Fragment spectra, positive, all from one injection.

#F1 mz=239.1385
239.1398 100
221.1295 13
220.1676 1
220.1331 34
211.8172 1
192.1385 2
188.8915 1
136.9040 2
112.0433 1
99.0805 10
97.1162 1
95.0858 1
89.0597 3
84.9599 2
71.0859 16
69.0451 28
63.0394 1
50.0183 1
Fragments with one fitting formula: 99.0805 C6H11O+, 89.0597 C4H9O2+, 71.0859 C5H11+, 69.0451 C3H5N2+. Retention time: 158 s.

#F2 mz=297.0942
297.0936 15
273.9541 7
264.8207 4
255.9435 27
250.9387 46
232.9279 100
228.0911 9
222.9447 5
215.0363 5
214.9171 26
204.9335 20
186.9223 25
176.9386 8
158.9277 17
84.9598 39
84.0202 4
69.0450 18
Likely inorganic or metal-containing ion. (p = 0.80). Retention time: 159 s.

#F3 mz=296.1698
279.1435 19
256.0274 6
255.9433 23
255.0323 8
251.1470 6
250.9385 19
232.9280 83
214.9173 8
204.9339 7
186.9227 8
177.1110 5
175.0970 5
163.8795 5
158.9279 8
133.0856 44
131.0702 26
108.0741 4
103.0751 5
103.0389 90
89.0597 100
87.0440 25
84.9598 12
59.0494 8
Losses from the precursor: NH3 to 279.1435. Fragments with one fitting formula: 103.0389 C4H7O3+, 89.0597 C4H9O2+, 87.0440 C4H7O2+, 59.0494 C3H7O+. Retention time: 141 s.

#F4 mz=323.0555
323.0546 100 C16H13ClN2NaO2+ precursor
309.7127 4
282.0440 14
259.0258 19
241.0156 9 C13H6ClN2O+
225.9762 4
Tentative composition C16H13ClN2NaO2+. (p = 0.54). Retention time: 144 s.
Possible structures for C16H13ClN2O2 [M+Na]+ (probability): 0.30 Clobazam, CN1C(=O)CC(=O)N(c2ccccc2)c2cc(Cl)ccc21; 0.70 other

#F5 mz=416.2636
416.2685 19 C21H38NO7+ precursor
358.2233 2
268.0763 2
262.8287 2
259.8390 2
220.8884 2
216.1233 32 C10H18NO4+
177.1120 8 C8H17O4+
159.0651 9 C7H11O4+
154.1229 6 C9H16NO+
134.0891 7
133.0859 42 C6H13O3+
130.0863 2
123.1168 10 C9H15+
115.0392 2
90.0631 6
89.0597 100 C4H9O2+
87.0440 8 C4H7O2+
82.0975 1
81.0699 2
58.0657 2
Tentative composition C21H38NO7+. (p = 0.65). Retention time: 157 s.

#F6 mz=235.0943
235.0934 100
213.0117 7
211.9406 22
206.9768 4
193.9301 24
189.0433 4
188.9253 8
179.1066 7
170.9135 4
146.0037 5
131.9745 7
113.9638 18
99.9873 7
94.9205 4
Likely inorganic or metal-containing ion. (p = 0.80). Retention time: 135 s.

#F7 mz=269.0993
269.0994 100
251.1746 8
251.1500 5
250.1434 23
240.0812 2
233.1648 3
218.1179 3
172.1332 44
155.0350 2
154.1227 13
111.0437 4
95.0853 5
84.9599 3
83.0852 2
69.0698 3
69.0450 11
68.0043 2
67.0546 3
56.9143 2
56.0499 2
Fragments with one fitting formula: 95.0853 C7H11+, 83.0852 C6H11+, 69.0698 C5H9+, 69.0450 C3H5N2+, 67.0546 C5H7+, 56.0499 C3H6N+. Retention time: 158 s.

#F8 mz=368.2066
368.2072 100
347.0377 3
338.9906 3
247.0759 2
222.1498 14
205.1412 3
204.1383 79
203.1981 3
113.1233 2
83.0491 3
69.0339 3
Losses from the precursor: C6H10O4 to 222.1498. Formula candidates: C19H30NO6+ 0.68. If C19H30NO6+: fragments: 222.1498 C13H20NO2+, 204.1383 C13H18NO+, 69.0339 C4H5O+. Retention time: 158 s.

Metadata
Instrument: Q Exactive
Sample: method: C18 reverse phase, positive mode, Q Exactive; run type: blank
Project: ONR Primary - plasma
